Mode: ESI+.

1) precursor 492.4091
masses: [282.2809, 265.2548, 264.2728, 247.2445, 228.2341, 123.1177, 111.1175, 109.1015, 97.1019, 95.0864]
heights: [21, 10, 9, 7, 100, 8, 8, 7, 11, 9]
Formula candidates: C30H54NO4+ (score 0.82, explains 62%). If right, neutral C30H53NO4, [M+H]+. Under C30H54NO4+: fragment formulas: 282.2809 C18H36NO+, 265.2548 C18H33O+, 247.2445 C18H31+, 228.2341 C14H30NO+, 123.1177 C9H15+, 111.1175 C8H15+, 109.1015 C8H13+, 97.1019 C7H13+, 95.0864 C7H11+. Retention time: 3727 s.

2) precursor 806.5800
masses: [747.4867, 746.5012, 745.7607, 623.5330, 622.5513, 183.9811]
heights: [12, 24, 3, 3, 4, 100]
Ion C46H81NO8P+, likely [M+H]+ of C46H80NO8P; structure open. Retention time: 3732 s.

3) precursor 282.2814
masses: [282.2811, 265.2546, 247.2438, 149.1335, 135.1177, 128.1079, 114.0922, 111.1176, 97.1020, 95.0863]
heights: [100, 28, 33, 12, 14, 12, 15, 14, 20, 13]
A weak lead: FA 18:1 amide, C18H35NO, [M+H]+. Retention time: 3733 s.
Peak assignments: 95.0863 = C7H11+ (C11H25NO lost) | 97.1020 = C7H13+ (C11H23NO lost) | 111.1176 = C8H15+ (C10H21NO lost) | 114.0922 = C6H12NO+ (C12H24 lost) | 128.1079 = C7H14NO+ (C11H22 lost) | 135.1177 = C10H15+ (C8H21NO lost) | 149.1335 = C11H17+ (C7H19NO lost) | 247.2438 = C18H31+ (H2O + NH3 lost) | 265.2546 = C18H33O+ (NH3 lost) | 282.2811 = precursor

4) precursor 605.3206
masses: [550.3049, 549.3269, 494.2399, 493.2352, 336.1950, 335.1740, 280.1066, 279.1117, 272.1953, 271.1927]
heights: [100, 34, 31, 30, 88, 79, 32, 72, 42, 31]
Ion formula C33H51O6P2+; adduct and structure open. A better scan would help confirm this. Retention time: 3734 s.

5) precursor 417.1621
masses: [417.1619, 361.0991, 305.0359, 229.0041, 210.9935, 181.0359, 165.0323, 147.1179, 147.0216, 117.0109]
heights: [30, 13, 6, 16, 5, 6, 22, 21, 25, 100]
Tentatively CC(C)(C)c1ccc(OP2OCC3(COP(O)OC3)CO2)c(C(C)(C)C)c1 or a related isomer (C19H30O6P2, [M+H]+). Retention time: 3744 s.
Ranked candidates for C19H30O6P2 [M+H]+: CC(C)(C)c1ccc(OP2OCC3(COP(O)OC3)CO2)c(C(C)(C)C)c1 (34%) | CC(C)(C)c1cccc(C(C)(C)C)c1OP1OCC2(COP(O)OC2)CO1 (in silico) (3%) | not listed (63%)
Peak assignments: 147.0216 = C5H8O3P+ | 147.1179 = C11H15+ | 210.9935 = C5H9O5P2+ | 229.0041 = C5H11O6P2+ (C14H20 lost) | 305.0359 = C11H15O6P2+ (C8H16 lost) | 361.0991 = C15H23O6P2+ (C4H8 lost) | 417.1619 = precursor

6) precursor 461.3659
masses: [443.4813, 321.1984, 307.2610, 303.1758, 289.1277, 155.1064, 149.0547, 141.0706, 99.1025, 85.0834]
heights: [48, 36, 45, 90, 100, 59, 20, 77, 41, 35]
Ion formula C29H49O4+; adduct and structure open. A better scan would help confirm this. Some main peaks are unassigned, so the spectrum may be mixed. Retention time: 3752 s.

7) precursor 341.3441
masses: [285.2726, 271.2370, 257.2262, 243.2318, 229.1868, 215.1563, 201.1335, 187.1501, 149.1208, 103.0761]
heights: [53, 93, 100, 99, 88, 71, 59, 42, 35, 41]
Ion formula C22H45O2+; adduct and structure open. A better scan would help confirm this. Some main peaks are unassigned, so the spectrum may be mixed. Retention time: 3759 s.

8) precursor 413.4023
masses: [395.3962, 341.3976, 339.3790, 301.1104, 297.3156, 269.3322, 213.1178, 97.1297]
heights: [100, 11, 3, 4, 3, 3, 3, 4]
Best ion formula, uncertain: C26H53O3+. A better scan would help confirm this. Retention time: 3764 s.

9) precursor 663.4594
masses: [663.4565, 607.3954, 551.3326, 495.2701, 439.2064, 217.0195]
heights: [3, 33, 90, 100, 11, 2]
[M+H]+ of C42H63O4P, probably Tris(2,4-di-tert-butylphenyl)phosphate, CC(C)(C)c1ccc(OP(=O)(Oc2ccc(C(C)(C)C)cc2C(C)(C)C)Oc2ccc(C(C)(C)C)cc2C(C)(C)C)c(C(C)(C)C)c1. Likely class: Organic phosphoric acids and derivatives. Retention time: 3769 s.
Ranked candidates for C42H63O4P [M+H]+: Tris(2,4-di-tert-butylphenyl)phosphate, CC(C)(C)c1ccc(OP(=O)(Oc2ccc(C(C)(C)C)cc2C(C)(C)C)Oc2ccc(C(C)(C)C)cc2C(C)(C)C)c(C(C)(C)C)c1 (80%) | tris(3,5-ditert-butylphenyl) phosphate, CC(C)(C)c1cc(OP(=O)(Oc2cc(C(C)(C)C)cc(C(C)(C)C)c2)Oc2cc(C(C)(C)C)cc(C(C)(C)C)c2)cc(C(C)(C)C)c1 (4%) | not listed (16%)
Peak assignments: 439.2064 = C26H32O4P+ | 495.2701 = C30H40O4P+ (C12H24 lost) | 551.3326 = C34H48O4P+ (C8H16 lost) | 607.3954 = C38H56O4P+ (C4H8 lost) | 663.4565 = precursor

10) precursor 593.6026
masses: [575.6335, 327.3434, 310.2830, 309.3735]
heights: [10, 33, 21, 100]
Ion formula C38H77N2O2+; adduct and structure open. A better scan would help confirm this. Some main peaks are unassigned, so the spectrum may be mixed. Retention time: 3781 s.

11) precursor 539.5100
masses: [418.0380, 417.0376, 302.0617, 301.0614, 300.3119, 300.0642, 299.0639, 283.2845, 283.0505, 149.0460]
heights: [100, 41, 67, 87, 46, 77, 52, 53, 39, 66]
By mass alone: 149.0460 C5H9O5+. Retention time: 3781 s.

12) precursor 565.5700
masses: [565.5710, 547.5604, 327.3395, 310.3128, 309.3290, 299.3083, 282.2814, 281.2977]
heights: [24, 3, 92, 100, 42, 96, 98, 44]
[M+H]+ of C36H72N2O2; probably N-[2-(hexadecanoylamino)ethyl]octadecanamide, CCCCCCCCCCCCCCCCCC(=O)NCCNC(=O)CCCCCCCCCCCCCCC or a near isomer. Retention time: 3787 s.
Ranked candidates for C36H72N2O2 [M+H]+: N-[2-(hexadecanoylamino)ethyl]octadecanamide, CCCCCCCCCCCCCCCCCC(=O)NCCNC(=O)CCCCCCCCCCCCCCC (73%) | not listed (27%)
Peak assignments: 281.2977 = C18H37N2+ | 282.2814 = C18H36NO+ | 299.3083 = C18H39N2O+ | 309.3290 = C20H41N2+ | 310.3128 = C20H40NO+ | 327.3395 = C20H43N2O+ | 565.5710 = precursor

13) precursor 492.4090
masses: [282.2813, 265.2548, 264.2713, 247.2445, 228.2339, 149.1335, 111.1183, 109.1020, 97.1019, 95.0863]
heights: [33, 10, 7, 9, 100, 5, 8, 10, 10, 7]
Formula candidates: C30H54NO4+ (score 0.86, explains 82%). If right, neutral C30H53NO4, [M+H]+. Under C30H54NO4+: main product ions: 282.2813 C18H36NO+, 265.2548 C18H33O+, 264.2713 C18H34N+, 247.2445 C18H31+, 228.2339 C14H30NO+, 149.1335 C11H17+, 111.1183 C8H15+, 109.1020 C8H13+, 97.1019 C7H13+, 95.0863 C7H11+. Retention time: 3788 s.

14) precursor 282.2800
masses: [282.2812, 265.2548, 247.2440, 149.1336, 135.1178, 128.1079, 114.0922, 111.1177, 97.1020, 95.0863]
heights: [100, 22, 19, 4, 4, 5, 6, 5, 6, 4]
A weak lead: FA 18:1 amide, C18H35NO, [M+H]+. Retention time: 3794 s.
Peak assignments: 95.0863 = C7H11+ (C11H25NO lost) | 97.1020 = C7H13+ (C11H23NO lost) | 111.1177 = C8H15+ (C10H21NO lost) | 114.0922 = C6H12NO+ (C12H24 lost) | 128.1079 = C7H14NO+ (C11H22 lost) | 135.1178 = C10H15+ (C8H21NO lost) | 149.1336 = C11H17+ (C7H19NO lost) | 247.2440 = C18H31+ (H2O + NH3 lost) | 265.2548 = C18H33O+ (NH3 lost) | 282.2812 = precursor

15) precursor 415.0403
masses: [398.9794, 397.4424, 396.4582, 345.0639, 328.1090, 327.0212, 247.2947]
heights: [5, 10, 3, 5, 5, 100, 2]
Reads as inorganic or metal-containing ion. A better scan would help confirm this. Retention time: 3795 s.

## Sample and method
Organism or sample type: Mus musculus
Instrument: LTQ Orbitrap Velos
Preparation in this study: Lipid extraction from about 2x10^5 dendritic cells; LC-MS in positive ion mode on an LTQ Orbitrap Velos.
This injection: time: 8 h; material: dendritic cells; method: lipidomics, positive mode, LTQ Orbitrap Velos; treatment: West Nile virus wild type (WNV-NY)
Dataset: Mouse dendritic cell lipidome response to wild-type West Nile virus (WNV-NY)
